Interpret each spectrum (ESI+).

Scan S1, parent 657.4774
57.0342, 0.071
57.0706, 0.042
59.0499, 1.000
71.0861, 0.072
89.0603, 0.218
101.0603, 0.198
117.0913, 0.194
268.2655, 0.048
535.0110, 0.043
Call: Tentatively PPG (11), CC(O)COC(C)COC(C)COC(C)COC(C)COC(C)COC(C)COC(C)COC(C)COC(C)COC(C)CO (C33H68O12, [M+H]+). Class: Organooxygen compounds. Confidence 0.68. Retention 29.9 min.
Assigned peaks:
- 117.0913 C6H13O2+
- 101.0603 C5H9O2+
- 89.0603 C4H9O2+
- 71.0861 C5H11+
- 59.0499 C3H7O+
- 57.0706 C4H9+
- 57.0342 C3H5O+
Candidates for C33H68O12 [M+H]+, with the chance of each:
- PPG (11), CC(O)COC(C)COC(C)COC(C)COC(C)COC(C)COC(C)COC(C)COC(C)COC(C)COC(C)CO (68%)
- none of these (32%)

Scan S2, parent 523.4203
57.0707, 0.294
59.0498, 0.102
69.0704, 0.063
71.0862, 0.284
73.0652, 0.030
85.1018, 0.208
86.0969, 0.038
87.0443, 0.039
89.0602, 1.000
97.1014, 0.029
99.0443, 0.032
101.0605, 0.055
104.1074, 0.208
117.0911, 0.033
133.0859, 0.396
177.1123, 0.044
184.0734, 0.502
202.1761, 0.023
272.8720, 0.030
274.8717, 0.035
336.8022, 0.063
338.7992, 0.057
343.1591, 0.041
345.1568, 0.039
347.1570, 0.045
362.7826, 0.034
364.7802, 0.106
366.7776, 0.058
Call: Fragments with one fitting formula: 133.0859 C6H13O3+, 104.1074 C5H14NO+, 101.0605 C5H9O2+, 89.0602 C4H9O2+, 85.1018 C6H13+, 71.0862 C5H11+, 69.0704 C5H9+, 59.0498 C3H7O+. Retention 30.0 min.

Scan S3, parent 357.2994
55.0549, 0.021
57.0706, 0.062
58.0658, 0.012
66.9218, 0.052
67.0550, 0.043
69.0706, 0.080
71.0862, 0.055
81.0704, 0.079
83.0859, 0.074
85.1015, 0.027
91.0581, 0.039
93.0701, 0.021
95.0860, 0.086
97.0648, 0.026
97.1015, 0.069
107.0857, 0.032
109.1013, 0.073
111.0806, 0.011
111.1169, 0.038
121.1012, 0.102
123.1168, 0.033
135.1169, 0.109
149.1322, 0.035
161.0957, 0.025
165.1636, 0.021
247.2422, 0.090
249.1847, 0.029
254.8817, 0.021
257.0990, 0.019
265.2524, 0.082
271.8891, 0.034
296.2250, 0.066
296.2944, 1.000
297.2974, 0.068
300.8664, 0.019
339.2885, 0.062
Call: Composition C21H41O4+; not identified further. Retention 30.0 min.

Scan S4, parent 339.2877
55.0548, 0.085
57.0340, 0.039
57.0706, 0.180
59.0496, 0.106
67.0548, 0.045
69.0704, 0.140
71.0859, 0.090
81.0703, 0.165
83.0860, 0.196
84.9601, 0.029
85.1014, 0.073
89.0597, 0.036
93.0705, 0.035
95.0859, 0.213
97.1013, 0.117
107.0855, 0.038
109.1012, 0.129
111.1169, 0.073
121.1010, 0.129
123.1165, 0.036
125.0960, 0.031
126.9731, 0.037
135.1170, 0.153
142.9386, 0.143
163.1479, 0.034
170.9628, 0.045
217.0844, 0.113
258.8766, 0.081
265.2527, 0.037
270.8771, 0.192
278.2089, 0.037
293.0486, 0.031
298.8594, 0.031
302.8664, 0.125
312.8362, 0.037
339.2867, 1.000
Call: Fragments with one fitting formula: 135.1170 C10H15+, 125.0960 C8H13O+, 121.1010 C9H13+, 111.1169 C8H15+, 109.1012 C8H13+, 107.0855 C8H11+, 97.1013 C7H13+, 95.0859 C7H11+, 93.0705 C7H9+, 89.0597 C4H9O2+, 85.1014 C6H13+, 83.0860 C6H11+, 81.0703 C6H9+, 71.0859 C5H11+, 69.0704 C5H9+, 67.0548 C5H7+, 59.0496 C3H7O+, 57.0340 C3H5O+, 55.0548 C4H7+. Retention 30.0 min.

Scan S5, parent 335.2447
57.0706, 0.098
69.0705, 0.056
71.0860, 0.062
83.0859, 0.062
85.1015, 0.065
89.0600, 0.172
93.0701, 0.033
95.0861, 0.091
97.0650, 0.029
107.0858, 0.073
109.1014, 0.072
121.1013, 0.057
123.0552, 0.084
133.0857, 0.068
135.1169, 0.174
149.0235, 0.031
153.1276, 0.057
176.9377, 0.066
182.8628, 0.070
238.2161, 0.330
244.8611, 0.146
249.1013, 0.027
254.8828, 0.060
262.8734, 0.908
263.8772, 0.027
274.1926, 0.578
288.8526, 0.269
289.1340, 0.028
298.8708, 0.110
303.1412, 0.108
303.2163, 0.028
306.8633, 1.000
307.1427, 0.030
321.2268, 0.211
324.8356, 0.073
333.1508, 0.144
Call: Fragments with one fitting formula: 135.1169 C10H15+, 123.0552 C6H7N2O+, 121.1013 C9H13+, 109.1014 C8H13+, 107.0858 C8H11+, 95.0861 C7H11+, 89.0600 C4H9O2+, 85.1015 C6H13+, 83.0859 C6H11+, 71.0860 C5H11+, 69.0705 C5H9+. Retention 30.2 min.

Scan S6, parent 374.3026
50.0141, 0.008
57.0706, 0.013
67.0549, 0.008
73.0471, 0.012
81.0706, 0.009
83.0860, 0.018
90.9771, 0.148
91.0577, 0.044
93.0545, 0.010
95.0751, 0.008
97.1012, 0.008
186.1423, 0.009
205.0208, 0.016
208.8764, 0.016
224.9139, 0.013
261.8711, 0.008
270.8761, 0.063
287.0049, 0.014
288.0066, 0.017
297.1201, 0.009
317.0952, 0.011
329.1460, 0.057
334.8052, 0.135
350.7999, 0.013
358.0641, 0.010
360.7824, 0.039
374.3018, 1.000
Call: Fragments with one fitting formula: 97.1012 C7H13+, 93.0545 C3H9O3+, 83.0860 C6H11+, 81.0706 C6H9+, 67.0549 C5H7+, 57.0706 C4H9+. Retention 30.3 min.

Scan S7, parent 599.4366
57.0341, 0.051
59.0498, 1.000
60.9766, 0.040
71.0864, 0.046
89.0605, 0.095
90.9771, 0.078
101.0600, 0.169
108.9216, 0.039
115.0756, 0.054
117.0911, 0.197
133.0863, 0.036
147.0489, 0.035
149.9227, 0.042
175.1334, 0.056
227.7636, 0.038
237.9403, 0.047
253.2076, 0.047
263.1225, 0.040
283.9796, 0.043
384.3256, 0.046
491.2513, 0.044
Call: Tentatively CC(O)COC(C)COC(C)COC(C)COC(C)COCC(C)OCC(C)OCC(C)OCC(C)OCC(C)O or a related isomer (C30H62O11, [M+H]+). Confidence 0.52. Retention 30.3 min.
Assigned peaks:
- 175.1334 C9H19O3+
- 117.0911 C6H13O2+
- 115.0756 C6H11O2+
- 101.0600 C5H9O2+
- 89.0605 C4H9O2+
- 71.0864 C5H11+
- 59.0498 C3H7O+
- 57.0341 C3H5O+
Candidates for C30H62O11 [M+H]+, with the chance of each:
- PPG (10), CC(O)COC(C)COC(C)COC(C)COC(C)COC(C)COC(C)COC(C)COC(C)COC(C)CO (30%)
- CC(O)COC(C)COC(C)COC(C)COC(C)COCC(C)OCC(C)OCC(C)OCC(C)OCC(C)O (13%)
- none of these (57%)

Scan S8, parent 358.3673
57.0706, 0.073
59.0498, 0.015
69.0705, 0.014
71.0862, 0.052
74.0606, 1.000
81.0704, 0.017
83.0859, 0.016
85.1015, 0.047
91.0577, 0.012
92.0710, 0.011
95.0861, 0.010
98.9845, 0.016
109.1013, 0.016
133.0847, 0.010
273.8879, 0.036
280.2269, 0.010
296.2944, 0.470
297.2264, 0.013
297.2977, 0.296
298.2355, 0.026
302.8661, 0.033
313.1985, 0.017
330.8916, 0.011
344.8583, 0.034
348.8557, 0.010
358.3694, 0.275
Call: Likely formula C22H47NO2 ([M+H]+, ion C22H48NO2+). Confidence 0.74. Retention 30.7 min.
Assigned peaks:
- 358.3694 C22H48NO2+ precursor
- 85.1015 C6H13+
- 74.0606 C3H8NO+
- 71.0862 C5H11+
- 57.0706 C4H9+

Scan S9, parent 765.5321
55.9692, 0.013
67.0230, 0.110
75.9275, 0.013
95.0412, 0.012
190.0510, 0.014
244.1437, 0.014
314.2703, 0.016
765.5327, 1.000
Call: Composition C38H78NaO13+; not identified further. Another ion of the same compound would help confirm this. Retention 30.7 min.

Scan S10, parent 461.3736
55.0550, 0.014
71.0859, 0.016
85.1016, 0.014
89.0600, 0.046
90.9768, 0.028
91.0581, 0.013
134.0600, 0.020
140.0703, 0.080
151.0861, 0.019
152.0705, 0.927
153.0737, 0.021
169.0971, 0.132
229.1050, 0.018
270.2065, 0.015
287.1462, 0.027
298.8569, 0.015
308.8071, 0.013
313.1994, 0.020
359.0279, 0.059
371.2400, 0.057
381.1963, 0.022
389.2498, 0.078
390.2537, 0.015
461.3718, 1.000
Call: Candidate ion formulas, none certain: C28H49N2O3+ (score 0.58, explains 44%). The first would be C28H48N2O3 as [M+H]+. Under C28H49N2O3+: main product ions: 169.0971 C8H13N2O2+, 152.0705 C8H10NO2+, 140.0703 C7H10NO2+. Retention 30.8 min.

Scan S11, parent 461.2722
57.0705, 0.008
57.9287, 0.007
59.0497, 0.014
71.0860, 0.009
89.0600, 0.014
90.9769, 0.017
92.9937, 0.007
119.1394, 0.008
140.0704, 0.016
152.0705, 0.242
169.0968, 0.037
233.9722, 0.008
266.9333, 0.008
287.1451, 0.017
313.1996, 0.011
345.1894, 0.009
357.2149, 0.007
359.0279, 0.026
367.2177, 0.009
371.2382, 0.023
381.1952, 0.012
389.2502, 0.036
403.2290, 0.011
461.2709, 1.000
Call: Ion formula probably C21H42NaO9+. Retention 30.9 min.

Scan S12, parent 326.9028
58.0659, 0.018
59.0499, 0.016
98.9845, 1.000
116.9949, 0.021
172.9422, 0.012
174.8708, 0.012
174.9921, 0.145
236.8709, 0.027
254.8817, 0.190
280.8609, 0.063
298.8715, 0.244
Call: Reads as inorganic or metal-containing ion. Confidence 0.80. Retention 31.0 min.

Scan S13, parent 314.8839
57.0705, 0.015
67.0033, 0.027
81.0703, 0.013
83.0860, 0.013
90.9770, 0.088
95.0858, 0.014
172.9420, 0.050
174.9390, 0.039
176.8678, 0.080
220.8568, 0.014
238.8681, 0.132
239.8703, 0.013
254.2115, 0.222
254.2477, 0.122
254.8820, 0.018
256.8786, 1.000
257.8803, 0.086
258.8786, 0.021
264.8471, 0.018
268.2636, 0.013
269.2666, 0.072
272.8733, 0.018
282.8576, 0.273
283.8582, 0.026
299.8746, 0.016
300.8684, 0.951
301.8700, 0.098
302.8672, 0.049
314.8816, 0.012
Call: Reads as inorganic or metal-containing ion. Confidence 0.80. Retention 31.0 min.

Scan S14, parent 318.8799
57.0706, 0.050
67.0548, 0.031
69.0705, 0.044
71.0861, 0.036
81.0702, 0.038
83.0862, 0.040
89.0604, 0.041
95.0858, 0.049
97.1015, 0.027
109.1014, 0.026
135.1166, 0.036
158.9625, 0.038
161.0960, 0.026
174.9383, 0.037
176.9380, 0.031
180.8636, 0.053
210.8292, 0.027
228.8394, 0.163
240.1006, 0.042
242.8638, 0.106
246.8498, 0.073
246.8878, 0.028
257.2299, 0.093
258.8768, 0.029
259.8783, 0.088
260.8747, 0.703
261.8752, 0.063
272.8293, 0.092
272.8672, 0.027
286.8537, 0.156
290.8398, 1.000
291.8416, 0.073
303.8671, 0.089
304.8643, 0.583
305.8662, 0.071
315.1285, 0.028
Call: Reads as inorganic or metal-containing ion. Confidence 0.80. Retention 31.0 min.

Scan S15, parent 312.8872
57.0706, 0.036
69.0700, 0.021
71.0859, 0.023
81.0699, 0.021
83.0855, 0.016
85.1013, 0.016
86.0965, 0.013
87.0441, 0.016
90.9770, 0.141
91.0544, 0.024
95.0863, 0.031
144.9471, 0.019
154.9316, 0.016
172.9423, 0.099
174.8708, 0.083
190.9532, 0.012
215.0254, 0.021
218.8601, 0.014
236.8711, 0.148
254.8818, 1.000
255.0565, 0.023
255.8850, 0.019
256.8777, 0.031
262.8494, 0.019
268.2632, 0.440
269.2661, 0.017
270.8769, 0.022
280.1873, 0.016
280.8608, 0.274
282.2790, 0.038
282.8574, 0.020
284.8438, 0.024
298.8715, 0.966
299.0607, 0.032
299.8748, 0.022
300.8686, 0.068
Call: Reads as inorganic or metal-containing ion. Confidence 0.80. Retention 31.1 min.

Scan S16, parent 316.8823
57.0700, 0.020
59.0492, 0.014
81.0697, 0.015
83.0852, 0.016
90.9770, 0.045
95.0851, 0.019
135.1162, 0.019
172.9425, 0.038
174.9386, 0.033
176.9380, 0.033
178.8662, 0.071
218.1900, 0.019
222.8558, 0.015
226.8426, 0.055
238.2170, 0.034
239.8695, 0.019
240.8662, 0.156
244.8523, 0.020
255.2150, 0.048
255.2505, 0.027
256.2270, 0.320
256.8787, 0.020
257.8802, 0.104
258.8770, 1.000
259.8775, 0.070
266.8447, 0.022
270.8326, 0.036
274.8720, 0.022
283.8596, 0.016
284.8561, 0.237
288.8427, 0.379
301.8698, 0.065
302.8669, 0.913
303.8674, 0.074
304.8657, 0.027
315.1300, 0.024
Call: Reads as inorganic or metal-containing ion. Confidence 0.80. Retention 31.1 min.

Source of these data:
Organism or sample type: Bathymodiolus gladius
Mass spectrometer: Q Exactive
Preparation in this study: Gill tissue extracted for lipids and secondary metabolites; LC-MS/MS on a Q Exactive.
Run details: material: gill tissue
Study: Bathymodiolus comp
MassIVE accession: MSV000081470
